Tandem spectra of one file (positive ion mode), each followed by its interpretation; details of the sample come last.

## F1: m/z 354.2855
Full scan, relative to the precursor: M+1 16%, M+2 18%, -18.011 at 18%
m/z 57.057 = 1064, 58.912 = 834, 59.050 = 2510 "C3H7O+", 80.948 = 1383, 84.908 = 936, 87.045 = 1183 "C4H7O2+", 90.977 = 1287, 97.006 = 2186, 99.890 = 929, 103.076 = 10000 "C5H11O2+", 126.163 = 878, 164.921 = 1896, 173.202 = 981, 266.158 = 879, 336.192 = 1031.
Result: Tentatively CCCCOCCOCCOCOCCOCCOCCCC (C17H36O6, [M+NH4]+). This scan alone may not settle the call. Retention 2091 s. CE 27.5.
Ranked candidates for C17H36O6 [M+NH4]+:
- CCCCOCCOCCOCOCCOCCOCCCC: 0.56
- none of these: 0.44

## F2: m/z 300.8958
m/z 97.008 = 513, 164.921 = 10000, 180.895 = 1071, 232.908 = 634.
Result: Reads as inorganic or metal-containing ion. The spectrum may be mixed. Retention 2090 s. CE 27.5.

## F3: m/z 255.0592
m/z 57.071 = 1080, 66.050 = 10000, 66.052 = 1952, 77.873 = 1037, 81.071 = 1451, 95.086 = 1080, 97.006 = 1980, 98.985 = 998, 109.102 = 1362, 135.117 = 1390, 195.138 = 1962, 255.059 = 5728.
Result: Unassigned. The spectrum may be mixed. Retention 2090 s. CE 27.5.

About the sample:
Species: Homo sapiens
Mass spectrometer: Thermo Q Exactive Orbitrap
Study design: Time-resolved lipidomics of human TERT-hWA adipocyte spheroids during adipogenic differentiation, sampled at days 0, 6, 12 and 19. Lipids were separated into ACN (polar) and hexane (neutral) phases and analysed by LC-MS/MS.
Strain: TERT-hWA
Time: day 19
Material: Adipocyte spheroids
Extract: hexane phase
Method: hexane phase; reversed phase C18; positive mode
Treatment: adipogenic differentiation cocktail
Study: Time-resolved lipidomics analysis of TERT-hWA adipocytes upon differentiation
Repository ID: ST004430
